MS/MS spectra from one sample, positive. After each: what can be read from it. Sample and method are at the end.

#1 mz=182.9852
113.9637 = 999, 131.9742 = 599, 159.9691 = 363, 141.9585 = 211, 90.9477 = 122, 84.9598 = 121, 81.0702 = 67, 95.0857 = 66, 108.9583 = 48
Reads as inorganic or metal-containing ion. Retention 135 s.

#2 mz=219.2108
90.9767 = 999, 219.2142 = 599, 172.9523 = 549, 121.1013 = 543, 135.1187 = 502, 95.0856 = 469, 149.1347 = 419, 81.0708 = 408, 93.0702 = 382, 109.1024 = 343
Ion formula C16H27+; adduct and structure open. Another ion of the same compound would help confirm this. Retention 133 s.

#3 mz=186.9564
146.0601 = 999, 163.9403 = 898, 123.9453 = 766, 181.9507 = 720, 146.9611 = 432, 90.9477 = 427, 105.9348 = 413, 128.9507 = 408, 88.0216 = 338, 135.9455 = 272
Reads as inorganic or metal-containing ion. Retention 129 s.

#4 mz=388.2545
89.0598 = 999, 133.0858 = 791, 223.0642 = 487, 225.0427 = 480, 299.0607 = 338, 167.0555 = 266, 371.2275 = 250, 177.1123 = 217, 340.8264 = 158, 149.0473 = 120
[M+NH4]+ of C16H34O9, probably Octaethylene glycol, OCCOCCOCCOCCOCCOCCOCCOCCO. Class: Organooxygen compounds. Retention 140 s.
Chance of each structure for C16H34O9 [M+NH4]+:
- Octaethylene glycol, OCCOCCOCCOCCOCCOCCOCCOCCO (0.75)
- other (0.25)
Peak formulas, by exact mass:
- 371.2275 C16H35O9+ loss of NH3
- 177.1123 C8H17O4+ (piece *CCOCCOCCOCCO)
- 167.0555 C5H11O6+
- 133.0858 C6H13O3+ (piece *CCOCCOCCO)
- 89.0598 C4H9O2+ (piece *CCOCCO)

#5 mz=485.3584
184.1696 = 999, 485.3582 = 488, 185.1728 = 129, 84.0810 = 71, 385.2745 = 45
Tentative composition C26H49N2O6+. Retention 131 s.
Chance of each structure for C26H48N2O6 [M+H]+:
- CC1(C)CC(O)CC(C)(C)N1CCOC(=O)CCC(=O)OCCN1C(C)(C)CC(O)CC1(C)C (in silico) (0.16)
- other (0.84)
Peak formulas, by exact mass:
- 485.3582 C26H49N2O6+ (precursor)
- 385.2745 C25H37O3+ loss of CH12N2O3
- 184.1696 C11H22NO+
- 84.0810 C5H10N+

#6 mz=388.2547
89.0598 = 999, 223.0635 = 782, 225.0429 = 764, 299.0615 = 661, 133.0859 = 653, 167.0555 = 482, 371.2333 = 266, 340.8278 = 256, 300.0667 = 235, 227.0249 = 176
Ion formula C16H38NO9+; adduct and structure open. This scan alone may not settle the call. Some main peaks are unassigned, so the spectrum may be mixed. Retention 134 s.

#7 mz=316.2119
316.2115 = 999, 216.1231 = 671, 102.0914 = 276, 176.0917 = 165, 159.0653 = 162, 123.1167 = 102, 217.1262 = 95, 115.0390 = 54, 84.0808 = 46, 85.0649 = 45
[M+H]+ of C16H29NO5; best candidate, uncertain: COC(=O)CCC(=O)OCCN1C(C)(C)CC(O)CC1(C)C. Retention 132 s.
Chance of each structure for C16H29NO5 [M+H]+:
- COC(=O)CCC(=O)OCCN1C(C)(C)CC(O)CC1(C)C (0.64)
- C=C(CC(=O)OC)OOCCN1C(C)(C)CC(O)CC1(C)C (0.06)
- COC(=O)CCC(=O)OCCN1C(C)(C)CCC(O)C1(C)C (0.03)
- other (0.27)
Peak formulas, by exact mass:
- 316.2115 C16H30NO5+ (precursor)
- 216.1231 C10H18NO4+ loss of C6H12O
- 176.0917 C7H14NO4+ loss of C9H16O
- 159.0653 C7H11O4+ loss of C9H19NO
- 115.0390 C5H7O3+
- 102.0914 C5H12NO+
- 85.0649 C5H9O+
- 84.0808 C5H10N+

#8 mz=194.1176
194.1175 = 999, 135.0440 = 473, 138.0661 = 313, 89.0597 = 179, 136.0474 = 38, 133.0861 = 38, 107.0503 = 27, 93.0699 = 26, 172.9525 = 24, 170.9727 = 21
Tentative composition C11H16NO2+. This scan alone may not settle the call. Retention 138 s.
Peak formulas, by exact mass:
- 194.1175 C11H16NO2+ (precursor)
- 135.0440 C8H7O2+ loss of C3H9N
- 93.0699 C7H9+ loss of C4H7NO2

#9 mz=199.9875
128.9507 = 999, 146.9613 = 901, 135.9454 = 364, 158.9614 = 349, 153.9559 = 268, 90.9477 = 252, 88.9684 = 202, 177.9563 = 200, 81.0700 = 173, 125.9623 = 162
Reads as inorganic or metal-containing ion. Retention 136 s.

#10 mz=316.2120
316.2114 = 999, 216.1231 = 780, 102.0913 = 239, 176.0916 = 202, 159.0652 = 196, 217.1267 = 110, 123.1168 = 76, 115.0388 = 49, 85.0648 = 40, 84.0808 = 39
[M+H]+ of C16H29NO5; best candidate, uncertain: COC(=O)CCC(=O)OCCN1C(C)(C)CC(O)CC1(C)C. Retention 137 s.
Chance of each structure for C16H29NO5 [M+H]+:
- COC(=O)CCC(=O)OCCN1C(C)(C)CC(O)CC1(C)C (0.65)
- C=C(CC(=O)OC)OOCCN1C(C)(C)CC(O)CC1(C)C (0.06)
- COC(=O)CCC(=O)OCCN1C(C)(C)CCC(O)C1(C)C (0.03)
- other (0.26)
Peak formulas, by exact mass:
- 316.2114 C16H30NO5+ (precursor)
- 216.1231 C10H18NO4+ loss of C6H12O
- 176.0916 C7H14NO4+ loss of C9H16O
- 159.0652 C7H11O4+ loss of C9H19NO
- 115.0388 C5H7O3+
- 102.0913 C5H12NO+
- 85.0648 C5H9O+
- 84.0808 C5H10N+

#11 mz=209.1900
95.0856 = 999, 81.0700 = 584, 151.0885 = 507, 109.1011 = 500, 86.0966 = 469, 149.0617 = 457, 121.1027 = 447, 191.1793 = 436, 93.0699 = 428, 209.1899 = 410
Precursor loses H2O to 191.1793. Low-mass fragments fit 109.1011 C8H13+, 95.0856 C7H11+, 93.0699 C7H9+, 81.0700 C6H9+. Retention 130 s.

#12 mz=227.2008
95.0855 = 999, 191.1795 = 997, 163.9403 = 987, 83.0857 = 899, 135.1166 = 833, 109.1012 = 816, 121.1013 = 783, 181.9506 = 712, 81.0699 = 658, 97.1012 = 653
Precursor loses 2 H2O to 191.1795. Low-mass fragments fit 109.1012 C8H13+, 97.1012 C7H13+, 95.0855 C7H11+, 83.0857 C6H11+, 81.0699 C6H9+. Retention 139 s.

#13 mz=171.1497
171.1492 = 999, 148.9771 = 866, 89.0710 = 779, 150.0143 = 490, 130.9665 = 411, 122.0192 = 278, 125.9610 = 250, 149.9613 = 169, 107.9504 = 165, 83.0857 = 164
Tentative composition C9H19N2O+. Some main peaks are unassigned, so the spectrum may be mixed. Retention 134 s.

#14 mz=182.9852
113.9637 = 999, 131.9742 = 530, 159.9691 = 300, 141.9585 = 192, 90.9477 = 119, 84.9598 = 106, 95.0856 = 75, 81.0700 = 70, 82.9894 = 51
Reads as inorganic or metal-containing ion. Retention 129 s.

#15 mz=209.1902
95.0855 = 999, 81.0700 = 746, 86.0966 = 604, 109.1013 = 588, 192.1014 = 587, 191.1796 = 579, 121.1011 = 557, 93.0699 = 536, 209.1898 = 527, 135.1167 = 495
Precursor loses H2O to 191.1796. Low-mass fragments fit 109.1013 C8H13+, 95.0855 C7H11+, 93.0699 C7H9+, 81.0700 C6H9+. Retention 137 s.

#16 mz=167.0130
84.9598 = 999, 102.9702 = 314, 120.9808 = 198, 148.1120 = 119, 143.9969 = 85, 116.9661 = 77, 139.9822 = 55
Reads as inorganic or metal-containing ion. Retention 130 s.

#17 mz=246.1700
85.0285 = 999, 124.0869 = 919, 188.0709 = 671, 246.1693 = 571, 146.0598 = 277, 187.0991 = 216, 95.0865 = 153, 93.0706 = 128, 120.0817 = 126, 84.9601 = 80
Tentative composition C12H24NO4+. Retention 140 s.

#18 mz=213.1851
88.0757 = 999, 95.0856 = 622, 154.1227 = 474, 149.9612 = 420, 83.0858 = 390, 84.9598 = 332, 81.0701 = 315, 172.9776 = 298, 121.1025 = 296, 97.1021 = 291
C13H25O2+; most likely C13H24O2 as [M+H]+. No structure assigned. Some main peaks are unassigned, so the spectrum may be mixed. Retention 134 s.

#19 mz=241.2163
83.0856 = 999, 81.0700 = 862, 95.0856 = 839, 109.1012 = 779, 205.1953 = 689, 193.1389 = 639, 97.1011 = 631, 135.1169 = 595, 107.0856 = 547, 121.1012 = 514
C15H29O2+; most likely C15H28O2 as [M+H]+. No structure assigned. Retention 136 s.
Peak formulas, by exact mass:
- 205.1953 C15H25+ loss of 2 H2O
- 109.1012 C8H13+ loss of C7H16O2
- 107.0856 C8H11+ loss of C7H18O2
- 97.1011 C7H13+ loss of C8H16O2
- 95.0856 C7H11+ loss of C8H18O2
- 83.0856 C6H11+ loss of C9H18O2
- 81.0700 C6H9+ loss of C9H20O2

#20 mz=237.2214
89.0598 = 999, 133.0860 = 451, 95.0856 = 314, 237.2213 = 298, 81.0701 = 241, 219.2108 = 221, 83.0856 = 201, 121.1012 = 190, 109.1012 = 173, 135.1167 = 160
Tentative composition C16H29O+. Retention 130 s.
Peak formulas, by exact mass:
- 237.2213 C16H29O+ (precursor)
- 219.2108 C16H27+ loss of H2O
- 109.1012 C8H13+ loss of C8H16O
- 95.0856 C7H11+ loss of C9H18O
- 83.0856 C6H11+ loss of C10H18O
- 81.0701 C6H9+ loss of C10H20O

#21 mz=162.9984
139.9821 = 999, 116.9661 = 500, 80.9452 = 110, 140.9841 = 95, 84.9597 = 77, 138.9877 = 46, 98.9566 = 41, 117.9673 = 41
Reads as inorganic or metal-containing ion. Retention 139 s.

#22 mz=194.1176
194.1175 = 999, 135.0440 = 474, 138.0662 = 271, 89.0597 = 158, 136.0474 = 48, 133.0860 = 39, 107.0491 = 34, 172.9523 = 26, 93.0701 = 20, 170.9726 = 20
Tentative composition C11H16NO2+. This scan alone may not settle the call. Retention 131 s.
Peak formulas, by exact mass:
- 194.1175 C11H16NO2+ (precursor)
- 135.0440 C8H7O2+ loss of C3H9N
- 107.0491 C7H7O+ loss of C4H9NO
- 93.0701 C7H9+ loss of C4H7NO2

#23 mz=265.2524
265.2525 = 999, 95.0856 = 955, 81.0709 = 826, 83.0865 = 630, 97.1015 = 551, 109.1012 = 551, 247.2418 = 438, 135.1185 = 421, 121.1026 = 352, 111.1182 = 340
Ion formula C18H33O+; adduct and structure open. Class: Fatty Acyls. This scan alone may not settle the call. Retention 133 s.
Peak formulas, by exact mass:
- 265.2525 C18H33O+ (precursor)
- 247.2418 C18H31+ loss of H2O
- 109.1012 C8H13+ loss of C10H20O
- 97.1015 C7H13+ loss of C11H20O
- 95.0856 C7H11+ loss of C11H22O
- 83.0865 C6H11+ loss of C12H22O
- 81.0709 C6H9+ loss of C12H24O

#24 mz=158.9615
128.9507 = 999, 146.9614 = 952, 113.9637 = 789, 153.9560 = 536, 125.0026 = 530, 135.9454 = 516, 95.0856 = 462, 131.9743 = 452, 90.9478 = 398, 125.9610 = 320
Reads as inorganic or metal-containing ion. Retention 133 s.

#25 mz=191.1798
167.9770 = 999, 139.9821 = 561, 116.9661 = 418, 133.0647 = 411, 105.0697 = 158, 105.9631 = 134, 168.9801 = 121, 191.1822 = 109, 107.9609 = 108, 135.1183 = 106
Ion formula C14H23+; adduct and structure open. Another ion of the same compound would help confirm this. Some main peaks are unassigned, so the spectrum may be mixed. Retention 137 s.

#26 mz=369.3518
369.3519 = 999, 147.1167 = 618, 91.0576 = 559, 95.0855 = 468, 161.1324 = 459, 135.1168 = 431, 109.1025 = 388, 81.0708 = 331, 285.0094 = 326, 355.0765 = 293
Ion formula C27H45+; adduct and structure open. This scan alone may not settle the call. Retention 137 s.

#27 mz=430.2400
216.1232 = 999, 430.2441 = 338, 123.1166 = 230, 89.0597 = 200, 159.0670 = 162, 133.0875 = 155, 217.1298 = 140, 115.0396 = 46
[M+H]+ of C21H35NO8, probably COC(=O)CCC(=O)OCCN1C(C)(C)CC(OC(=O)CCC(=O)OC)CC1(C)C. Class: Carboxylic acids and derivatives. Retention 137 s.
Chance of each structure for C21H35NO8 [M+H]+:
- COC(=O)CCC(=O)OCCN1C(C)(C)CC(OC(=O)CCC(=O)OC)CC1(C)C (0.76)
- other (0.24)
Peak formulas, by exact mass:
- 430.2441 C21H36NO8+ (precursor)
- 216.1232 C10H18NO4+
- 159.0670 C10H9NO+•
- 115.0396 C5H7O3+ (piece *C(=O)CCC(=O)OC)
- 89.0597 C4H9O2+ (piece *CCC(=O)OC)

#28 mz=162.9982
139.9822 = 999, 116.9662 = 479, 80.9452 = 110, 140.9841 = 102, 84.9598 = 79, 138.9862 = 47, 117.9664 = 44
Reads as inorganic or metal-containing ion. Retention 132 s.

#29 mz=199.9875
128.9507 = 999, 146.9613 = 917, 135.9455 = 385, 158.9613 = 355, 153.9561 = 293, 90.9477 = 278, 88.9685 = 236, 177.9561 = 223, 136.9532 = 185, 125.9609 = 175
Reads as inorganic or metal-containing ion. Retention 131 s.

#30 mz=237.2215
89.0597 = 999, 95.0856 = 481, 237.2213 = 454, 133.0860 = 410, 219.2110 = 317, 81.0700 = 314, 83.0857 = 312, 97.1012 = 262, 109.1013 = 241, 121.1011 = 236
Tentative composition C16H29O+. Retention 136 s.
Peak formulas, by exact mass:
- 237.2213 C16H29O+ (precursor)
- 219.2110 C16H27+ loss of H2O
- 109.1013 C8H13+ loss of C8H16O
- 97.1012 C7H13+ loss of C9H16O
- 95.0856 C7H11+ loss of C9H18O
- 83.0857 C6H11+ loss of C10H18O
- 81.0700 C6H9+ loss of C10H20O

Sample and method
Listed for the study as a whole: Homo sapiens, Propionibacterium acnes
Mass spectrometer: Q Exactive
Preparation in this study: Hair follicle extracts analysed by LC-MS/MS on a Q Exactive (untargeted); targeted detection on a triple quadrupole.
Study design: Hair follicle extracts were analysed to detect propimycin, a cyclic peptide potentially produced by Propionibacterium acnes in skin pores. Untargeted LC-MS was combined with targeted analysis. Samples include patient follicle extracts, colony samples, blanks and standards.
Material: hair follicle extract
Project: hair follicles propimycin detection
